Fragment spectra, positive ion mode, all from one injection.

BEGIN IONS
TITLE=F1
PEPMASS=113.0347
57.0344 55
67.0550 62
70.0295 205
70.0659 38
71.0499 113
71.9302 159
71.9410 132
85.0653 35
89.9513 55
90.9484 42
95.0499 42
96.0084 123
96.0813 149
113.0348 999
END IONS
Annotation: [M+H]+ of C4H4N2O2, probably Uracil, O=c1cc[nH]c(=O)[nH]1. It comes off at 313 s.

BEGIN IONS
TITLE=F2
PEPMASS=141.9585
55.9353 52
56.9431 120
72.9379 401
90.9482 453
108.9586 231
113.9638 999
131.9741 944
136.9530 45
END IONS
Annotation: Reads as inorganic or metal-containing ion. It comes off at 309 s.

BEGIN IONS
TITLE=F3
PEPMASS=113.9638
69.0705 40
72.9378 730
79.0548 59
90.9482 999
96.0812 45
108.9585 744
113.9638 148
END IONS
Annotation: Reads as iron adduct ion (FeC2H4NO+). It comes off at 310 s.

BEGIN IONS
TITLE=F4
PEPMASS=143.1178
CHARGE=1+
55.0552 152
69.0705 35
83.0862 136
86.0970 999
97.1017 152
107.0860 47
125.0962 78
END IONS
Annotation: Ion C7H15N2O+, likely [M+H]+ of C7H14N2O; structure open. It comes off at 292 s.
Fragment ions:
  86.0970 C5H12N+
  83.0862 C6H11+
  55.0552 C4H7+

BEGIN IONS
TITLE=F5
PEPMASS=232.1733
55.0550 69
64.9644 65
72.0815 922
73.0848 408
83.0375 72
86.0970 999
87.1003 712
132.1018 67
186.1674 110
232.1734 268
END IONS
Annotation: [M+H]+ of C11H22N2O3; a weak lead is ValylIsoleucine, CCC(C)C(NC(=O)C(N)C(C)C)C(=O)O or something close to it. Class: Carboxylic acids and derivatives. The selected precursor is its M+1 isotope peak. It comes off at 325 s.

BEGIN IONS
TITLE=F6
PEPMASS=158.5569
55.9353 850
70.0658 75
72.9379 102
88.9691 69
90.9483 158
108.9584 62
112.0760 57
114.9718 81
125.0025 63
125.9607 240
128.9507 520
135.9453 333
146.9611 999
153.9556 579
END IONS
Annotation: Reads as inorganic or metal-containing ion. It comes off at 292 s.

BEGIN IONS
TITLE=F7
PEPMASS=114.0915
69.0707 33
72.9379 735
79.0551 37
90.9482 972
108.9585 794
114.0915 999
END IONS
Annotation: Tentative composition C6H12NO+. Some main peaks are unassigned, so the spectrum may be mixed. It comes off at 294 s.

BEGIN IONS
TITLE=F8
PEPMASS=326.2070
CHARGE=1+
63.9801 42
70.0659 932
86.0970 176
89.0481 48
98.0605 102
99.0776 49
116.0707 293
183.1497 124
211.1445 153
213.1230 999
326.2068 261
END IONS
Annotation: [M+H]+ of C16H27N3O4; a weak lead is Ile-Pro-Pro, CCC(C)C(N)C(=O)N1CCCC1C(=O)N1CCCC1C(=O)O or something close to it. Class: Polypeptides. It comes off at 304 s.
Fragment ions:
  326.2068 precursor
  213.1230 C10H17N2O3+
  211.1445 C11H19N2O2+
  183.1497 C10H19N2O+
  116.0707 C5H10NO2+
  98.0605 C5H8NO+
  86.0970 C5H12N+
  70.0659 C4H8N+
Candidates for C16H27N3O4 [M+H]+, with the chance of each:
  Ile-Pro-Pro, CCC(C)C(N)C(=O)N1CCCC1C(=O)N1CCCC1C(=O)O: 0.56
  Leu-Pro-Pro, CC(C)CC(N)C(=O)N1CCCC1C(=O)N1CCCC1C(=O)O: 0.13
  none of these: 0.31

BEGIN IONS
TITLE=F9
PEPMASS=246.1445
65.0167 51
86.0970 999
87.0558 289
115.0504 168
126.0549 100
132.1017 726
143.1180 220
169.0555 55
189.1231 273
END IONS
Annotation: [M+H]+ of C10H19N3O4; a weak lead is Gly-Gly-Leu, CC(C)CC(NC(=O)CNC(=O)CN)C(=O)O or something close to it. Class: Carboxylic acids and derivatives. It comes off at 301 s.
Fragment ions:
  189.1231 C8H17N2O3+
  143.1180 C7H15N2O+
  132.1017 C6H14NO2+
  126.0549 C6H8NO2+
  115.0504 C4H7N2O2+
  87.0558 C3H7N2O+
  86.0970 C5H12N+
Candidates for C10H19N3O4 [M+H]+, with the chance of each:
  Gly-Gly-Leu, CC(C)CC(NC(=O)CNC(=O)CN)C(=O)O: 0.62
  Gly-Gly-Ile, CCC(C)C(NC(=O)CNC(=O)CN)C(=O)O: 0.04
  none of these: 0.34

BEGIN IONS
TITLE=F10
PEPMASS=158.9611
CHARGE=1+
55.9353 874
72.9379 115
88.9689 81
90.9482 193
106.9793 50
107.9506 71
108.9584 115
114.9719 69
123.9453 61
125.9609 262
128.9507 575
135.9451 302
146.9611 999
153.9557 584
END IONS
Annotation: Reads as inorganic or metal-containing ion. It comes off at 321 s.

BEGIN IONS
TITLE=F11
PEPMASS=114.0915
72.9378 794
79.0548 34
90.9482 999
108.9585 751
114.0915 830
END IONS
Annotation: Tentative composition C6H12NO+. Some main peaks are unassigned, so the spectrum may be mixed. It comes off at 328 s.

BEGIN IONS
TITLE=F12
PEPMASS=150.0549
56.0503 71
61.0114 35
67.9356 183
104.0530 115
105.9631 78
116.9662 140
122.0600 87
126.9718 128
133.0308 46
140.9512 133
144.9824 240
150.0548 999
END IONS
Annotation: Losses from the precursor: CO to 122.0600. By mass alone: 122.0600 C7H8NO+. It comes off at 306 s.

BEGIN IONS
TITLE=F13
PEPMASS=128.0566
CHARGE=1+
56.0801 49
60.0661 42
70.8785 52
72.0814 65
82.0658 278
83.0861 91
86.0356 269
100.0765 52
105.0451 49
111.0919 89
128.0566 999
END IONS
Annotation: Composition C3H6N5O+; not identified further. It comes off at 314 s.

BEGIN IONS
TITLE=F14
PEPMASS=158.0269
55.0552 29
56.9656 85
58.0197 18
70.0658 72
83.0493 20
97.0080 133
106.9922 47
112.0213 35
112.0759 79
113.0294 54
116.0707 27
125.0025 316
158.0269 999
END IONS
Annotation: Tentative composition C6H8NO2S+. The call may need more than this one scan. It comes off at 290 s.

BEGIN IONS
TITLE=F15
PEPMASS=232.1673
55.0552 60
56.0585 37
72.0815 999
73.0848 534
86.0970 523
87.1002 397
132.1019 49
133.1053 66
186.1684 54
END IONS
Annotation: By mass alone: 86.0970 C5H12N+, 72.0815 C4H10N+. Often a marker: 86.0970 (leucine or isoleucine immonium); isomers are possible. It comes off at 330 s.

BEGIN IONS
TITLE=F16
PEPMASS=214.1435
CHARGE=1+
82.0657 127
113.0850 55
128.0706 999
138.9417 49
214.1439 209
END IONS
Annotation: Ion C11H20NO3+, likely [M+H]+ of C11H19NO3; structure open. It comes off at 299 s.
Fragment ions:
  214.1439 precursor
  128.0706 C6H10NO2+
  82.0657 C5H8N+

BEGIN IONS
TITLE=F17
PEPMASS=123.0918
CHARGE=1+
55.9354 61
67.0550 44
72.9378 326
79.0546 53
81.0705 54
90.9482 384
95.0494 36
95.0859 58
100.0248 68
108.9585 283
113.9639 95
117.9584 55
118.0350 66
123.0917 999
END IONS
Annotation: Tentative composition C7H11N2+. The call may need more than this one scan. It comes off at 298 s.

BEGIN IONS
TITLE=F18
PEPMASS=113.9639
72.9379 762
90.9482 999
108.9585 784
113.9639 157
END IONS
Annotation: Reads as iron adduct ion (FeC2H4NO+). It comes off at 288 s.

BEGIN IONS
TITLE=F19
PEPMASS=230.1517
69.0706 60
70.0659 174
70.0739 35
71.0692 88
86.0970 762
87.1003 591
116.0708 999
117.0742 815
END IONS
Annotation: By mass alone: 116.0708 C5H10NO2+, 86.0970 C5H12N+. Often a marker: 86.0970 (leucine or isoleucine immonium); isomers are possible. It comes off at 312 s.

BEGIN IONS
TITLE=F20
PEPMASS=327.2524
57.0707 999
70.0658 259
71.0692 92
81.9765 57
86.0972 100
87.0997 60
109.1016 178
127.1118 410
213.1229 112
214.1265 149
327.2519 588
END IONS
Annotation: By mass alone: 127.1118 C8H15O+, 109.1016 C8H13+, 86.0972 C5H12N+, 70.0658 C4H8N+. Often a marker: 70.0658 (proline immonium); isomers are possible. It comes off at 324 s.

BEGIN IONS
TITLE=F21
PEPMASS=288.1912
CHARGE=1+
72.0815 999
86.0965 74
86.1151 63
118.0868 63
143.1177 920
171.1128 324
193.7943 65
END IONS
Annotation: [M+H]+ of C13H25N3O4; probably Ala-Val-Val, CC(N)C(=O)NC(C(=O)NC(C(=O)O)C(C)C)C(C)C or a near isomer. Class: Polypeptides. It comes off at 331 s.
Fragment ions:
  171.1128 C8H15N2O2+
  143.1177 C7H15N2O+
  118.0868 C5H12NO2+
  86.0965 C5H12N+
  72.0815 C4H10N+
Candidates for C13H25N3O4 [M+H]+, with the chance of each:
  Ala-Val-Val, CC(N)C(=O)NC(C(=O)NC(C(=O)O)C(C)C)C(C)C: 0.71
  none of these: 0.29

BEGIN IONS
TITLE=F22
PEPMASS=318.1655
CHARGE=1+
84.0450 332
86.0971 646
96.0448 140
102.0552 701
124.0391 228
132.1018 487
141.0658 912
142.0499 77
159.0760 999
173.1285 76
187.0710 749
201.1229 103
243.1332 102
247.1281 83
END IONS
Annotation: [M+H]+ of C13H23N3O6; a weak lead is Gly-Glu-Leu, CC(C)CC(NC(=O)C(CCC(=O)O)NC(=O)CN)C(=O)O or something close to it. Class: Carboxylic acids and derivatives. It comes off at 325 s.
Fragment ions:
  201.1229 C9H17N2O3+
  187.0710 C7H11N2O4+
  173.1285 C8H17N2O2+
  159.0760 C6H11N2O3+
  142.0499 C6H8NO3+
  141.0658 C6H9N2O2+
  132.1018 C6H14NO2+
  124.0391 C6H6NO2+
  102.0552 C4H8NO2+
  96.0448 C5H6NO+
  86.0971 C5H12N+
  84.0450 C4H6NO+
Candidates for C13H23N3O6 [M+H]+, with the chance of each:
  Gly-Glu-Leu, CC(C)CC(NC(=O)C(CCC(=O)O)NC(=O)CN)C(=O)O: 0.33
  Gly-Glu-Ile, CCC(C)C(NC(=O)C(CCC(=O)O)NC(=O)CN)C(=O)O: 0.09
  none of these: 0.58

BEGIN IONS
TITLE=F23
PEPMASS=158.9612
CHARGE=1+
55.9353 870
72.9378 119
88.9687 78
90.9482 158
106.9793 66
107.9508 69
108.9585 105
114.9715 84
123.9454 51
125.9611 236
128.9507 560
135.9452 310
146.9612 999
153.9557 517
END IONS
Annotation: Reads as inorganic or metal-containing ion. It comes off at 299 s.

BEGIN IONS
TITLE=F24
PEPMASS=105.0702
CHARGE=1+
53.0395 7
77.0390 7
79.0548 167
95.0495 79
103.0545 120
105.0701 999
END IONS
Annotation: Composition C8H9+; not identified further. It comes off at 315 s.

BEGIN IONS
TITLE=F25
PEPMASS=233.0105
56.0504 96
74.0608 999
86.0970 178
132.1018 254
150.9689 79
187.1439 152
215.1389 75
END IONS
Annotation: Not annotated. It comes off at 289 s.

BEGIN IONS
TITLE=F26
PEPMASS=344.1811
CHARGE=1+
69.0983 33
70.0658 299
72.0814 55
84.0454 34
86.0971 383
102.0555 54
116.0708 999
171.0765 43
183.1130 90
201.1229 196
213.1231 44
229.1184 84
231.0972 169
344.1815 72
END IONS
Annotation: [M+H]+ of C15H25N3O6; a weak lead is Leu-Asp-Pro, CC(C)CC(N)C(=O)NC(CC(=O)O)C(=O)N1CCCC1C(=O)O or something close to it. It comes off at 300 s.
Fragment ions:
  344.1815 precursor
  231.0972 C9H15N2O5+
  229.1184 C10H17N2O4+
  213.1231 C10H17N2O3+
  201.1229 C9H17N2O3+
  183.1130 C9H15N2O2+
  171.0765 C7H11N2O3+
  116.0708 C5H10NO2+
  102.0555 C4H8NO2+
  86.0971 C5H12N+
  72.0814 C4H10N+
  70.0658 C4H8N+
Candidates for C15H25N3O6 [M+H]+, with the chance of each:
  Ile-Asp-Pro, CCC(C)C(N)C(=O)NC(CC(=O)O)C(=O)N1CCCC1C(=O)O: 0.18
  Leu-Asp-Pro, CC(C)CC(N)C(=O)NC(CC(=O)O)C(=O)N1CCCC1C(=O)O: 0.17
  none of these: 0.65

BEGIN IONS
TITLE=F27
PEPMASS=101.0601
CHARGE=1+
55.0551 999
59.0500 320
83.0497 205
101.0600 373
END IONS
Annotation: Losses from the precursor: H2O to 83.0497, C2H2O to 59.0500, CH2O2 to 55.0551. By mass alone: 83.0497 C5H7O+. It comes off at 292 s.

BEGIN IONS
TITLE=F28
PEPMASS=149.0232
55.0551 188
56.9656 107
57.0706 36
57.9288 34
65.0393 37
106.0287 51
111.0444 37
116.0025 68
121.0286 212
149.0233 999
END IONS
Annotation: Tentative composition C8H5O3+. It comes off at 290 s.

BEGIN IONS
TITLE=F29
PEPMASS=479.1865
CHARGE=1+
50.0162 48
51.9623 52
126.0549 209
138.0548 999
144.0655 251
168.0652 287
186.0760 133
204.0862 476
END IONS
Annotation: [M+H-H2O]+ of C19H32N2O13; probably (NAG)(NAM)-None, CC(=O)NC1C(OC2C(CO)OC(O)C(NC(C)=O)C2OC(C)C(=O)O)OC(CO)C(O)C1O or a near isomer. Class: Organooxygen compounds. It comes off at 318 s.
Fragment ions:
  204.0862 C8H14NO5+
  186.0760 C8H12NO4+
  168.0652 C8H10NO3+
  144.0655 C6H10NO3+
  138.0548 C7H8NO2+
  126.0549 C6H8NO2+
Candidates, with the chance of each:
  (NAG)(NAM)-None, CC(=O)NC1C(OC2C(CO)OC(O)C(NC(C)=O)C2OC(C)C(=O)O)OC(CO)C(O)C1O as [M+H-H2O]+: 0.48
  (NAG)(anNAM)-None, CC(=O)NC1C(OC2C3COC(O3)C(NC(C)=O)C2OC(C)C(=O)O)OC(CO)C(O)C1O as [M+H]+: 0.07
  beta-MurNAc-(1->4)-GlcpNAc, CC(=O)NC1C(O)OC(CO)C(OC2OC(CO)C(O)C(OC(C)C(=O)O)C2NC(C)=O)C1O as [M+H-H2O]+: 0.07
  CC(=O)NC1C(OC(=O)C(C)OC2C(O)C(CO)OC(O)C2NC(C)=O)OC(CO)C(O)C1O as [M+H-H2O]+: 0.03
  none of these: 0.35

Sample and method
Acquired on: Q Exactive
Method: iterative inclusion list acquisition
Material: sewage sludge
Title: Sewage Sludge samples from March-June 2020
